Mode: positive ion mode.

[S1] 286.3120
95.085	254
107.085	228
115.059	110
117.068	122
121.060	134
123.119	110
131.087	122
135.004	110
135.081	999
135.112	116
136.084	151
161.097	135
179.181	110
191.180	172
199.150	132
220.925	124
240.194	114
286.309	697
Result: Ion formula probably C18H40NO+. This scan alone may not settle the call. It comes off at 12.1 min.

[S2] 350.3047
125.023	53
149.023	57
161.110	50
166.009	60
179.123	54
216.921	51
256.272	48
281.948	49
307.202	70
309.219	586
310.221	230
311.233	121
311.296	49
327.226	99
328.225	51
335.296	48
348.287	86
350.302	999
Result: Ion formula probably C22H40NO2+. This scan alone may not settle the call. It comes off at 12.1 min.

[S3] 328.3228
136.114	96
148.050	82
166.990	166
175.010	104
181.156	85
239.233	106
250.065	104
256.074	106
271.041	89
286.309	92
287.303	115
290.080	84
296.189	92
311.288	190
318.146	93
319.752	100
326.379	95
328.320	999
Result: Ion formula probably C20H42NO2+. It comes off at 12.1 min.

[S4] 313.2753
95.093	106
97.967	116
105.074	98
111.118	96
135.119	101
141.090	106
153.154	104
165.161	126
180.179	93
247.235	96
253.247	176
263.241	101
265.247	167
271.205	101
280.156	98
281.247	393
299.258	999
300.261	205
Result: Ion formula probably C19H37O3+. Confidence 0.59. It comes off at 12.2 min.
Chance of each structure for C19H36O3 [M+H]+: methyl 8-(5-hexyloxolan-2-yl)octanoate, CCCCCCC1CCC(CCCCCCCC(=O)OC)O1 0.08 | methyl 7-oxooctadecanoate, CCCCCCCCCCCC(=O)CCCCCC(=O)OC 0.07 | Methyl 10-oxooctadecanoate, CCCCCCCCC(=O)CCCCCCCCC(=O)OC 0.06 | Octadecanoic acid, 8-oxo-, methyl ester, CCCCCCCCCCC(=O)CCCCCCC(=O)OC 0.04 | Methyl 12-oxooctadecanoate, CCCCCCC(=O)CCCCCCCCCCC(=O)OC 0.03 | none of these 0.72
Peak formulas, by exact mass: m/z 299.258 C18H35O3+ (loss of CH2) | m/z 281.247 C18H33O2+ (loss of CH4O) | m/z 141.090 C8H13O2+ | m/z 111.118 C8H15+

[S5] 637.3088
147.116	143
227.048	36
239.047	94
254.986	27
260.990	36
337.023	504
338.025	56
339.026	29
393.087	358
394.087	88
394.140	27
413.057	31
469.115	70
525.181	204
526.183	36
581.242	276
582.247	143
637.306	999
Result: Ion formula probably C33H51O8P2+. Confidence 0.58. It comes off at 12.2 min.
Chance of each structure for C33H50O8P2 [M+H]+: CC(C)(C)c1ccc(OP2(=O)OCC3(CO2)COP(=O)(Oc2ccc(C(C)(C)C)cc2C(C)(C)C)OC3)c(C(C)(C)C)c1 0.47 | none of these 0.53
Peak formulas, by exact mass: m/z 637.306 C33H51O8P2+ (precursor) | m/z 581.242 C29H43O8P2+ (loss of C4H8) | m/z 525.181 C25H35O8P2+ | m/z 469.115 C21H27O8P2+ | m/z 413.057 C17H19O8P2+ | m/z 393.087 C15H23O8P2+ | m/z 260.990 C5H11O8P2+ | m/z 147.116 C11H15+

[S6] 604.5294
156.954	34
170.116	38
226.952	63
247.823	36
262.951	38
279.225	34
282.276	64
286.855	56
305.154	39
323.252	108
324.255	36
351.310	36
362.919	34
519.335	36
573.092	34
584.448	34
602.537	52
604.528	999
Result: Ion formula probably C36H71NNaO4+. This ion alone may not settle the call. It comes off at 12.2 min.

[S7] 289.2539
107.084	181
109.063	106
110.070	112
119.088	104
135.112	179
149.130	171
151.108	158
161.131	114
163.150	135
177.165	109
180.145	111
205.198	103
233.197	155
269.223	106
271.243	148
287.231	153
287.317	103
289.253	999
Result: Ion formula C20H33O+; adduct and structure open. It comes off at 12.2 min.

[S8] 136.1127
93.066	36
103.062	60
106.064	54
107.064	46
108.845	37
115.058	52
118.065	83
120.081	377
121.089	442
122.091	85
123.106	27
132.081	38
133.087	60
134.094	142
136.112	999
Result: Ion formula C9H14N+; adduct and structure open. This scan alone may not settle the call. Confidence 0.98. It comes off at 12.3 min.
Peak formulas, by exact mass: m/z 136.112 C9H14N+ (precursor) | m/z 120.081 C8H10N+ (loss of CH4) | m/z 106.064 C7H8N+ (loss of C2H6)

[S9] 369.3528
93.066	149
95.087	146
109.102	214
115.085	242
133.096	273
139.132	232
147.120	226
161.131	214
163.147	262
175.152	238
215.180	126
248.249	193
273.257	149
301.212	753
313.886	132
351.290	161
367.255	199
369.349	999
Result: Ion formula probably C27H45+. Much of the strong signal is not assigned to this ion. It comes off at 12.3 min.

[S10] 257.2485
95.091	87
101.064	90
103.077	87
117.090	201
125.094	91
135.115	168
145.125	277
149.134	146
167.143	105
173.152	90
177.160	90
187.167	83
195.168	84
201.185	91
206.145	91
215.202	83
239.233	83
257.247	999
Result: Ion formula C16H33O2+; adduct and structure open. It comes off at 12.3 min.

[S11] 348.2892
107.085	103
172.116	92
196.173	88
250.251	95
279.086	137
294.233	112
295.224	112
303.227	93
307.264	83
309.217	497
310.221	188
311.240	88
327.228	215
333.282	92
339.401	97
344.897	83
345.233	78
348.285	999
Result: Ion formula probably C20H39NNaO2+. This ion alone may not settle the call. It comes off at 12.4 min.

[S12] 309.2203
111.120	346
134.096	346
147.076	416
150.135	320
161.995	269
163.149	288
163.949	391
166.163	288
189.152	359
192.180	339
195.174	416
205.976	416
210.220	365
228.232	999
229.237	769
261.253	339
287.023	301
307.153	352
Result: Ion formula C20H30NaO+; adduct and structure open. This ion alone may not settle the call. Much of the strong signal is not assigned to this ion. It comes off at 12.4 min.

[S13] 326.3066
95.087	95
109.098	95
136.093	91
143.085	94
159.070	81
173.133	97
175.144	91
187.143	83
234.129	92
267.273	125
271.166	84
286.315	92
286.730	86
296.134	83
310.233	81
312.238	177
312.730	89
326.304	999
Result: Ion formula probably C20H40NO2+. It comes off at 12.4 min.

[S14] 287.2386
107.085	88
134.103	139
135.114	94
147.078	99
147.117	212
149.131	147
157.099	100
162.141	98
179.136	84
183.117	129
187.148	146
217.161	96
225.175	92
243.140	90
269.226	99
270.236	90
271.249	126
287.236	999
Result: Ion formula C20H31O+; adduct and structure open. It comes off at 12.4 min.

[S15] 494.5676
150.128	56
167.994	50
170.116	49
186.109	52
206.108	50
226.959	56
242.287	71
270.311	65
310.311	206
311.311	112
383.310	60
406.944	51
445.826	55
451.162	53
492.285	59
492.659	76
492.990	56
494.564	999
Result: Ion formula probably C34H72N+. This scan alone may not settle the call. It comes off at 12.4 min.

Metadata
Organism or sample type: Actinomyces odontolyticus
Mass spectrometer: maXis
Preparation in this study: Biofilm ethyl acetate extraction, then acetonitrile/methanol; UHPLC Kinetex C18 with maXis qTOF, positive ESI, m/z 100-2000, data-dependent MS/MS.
Material: biofilm extract
Dataset: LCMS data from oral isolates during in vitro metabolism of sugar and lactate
Keywords: oral bacteria
Repository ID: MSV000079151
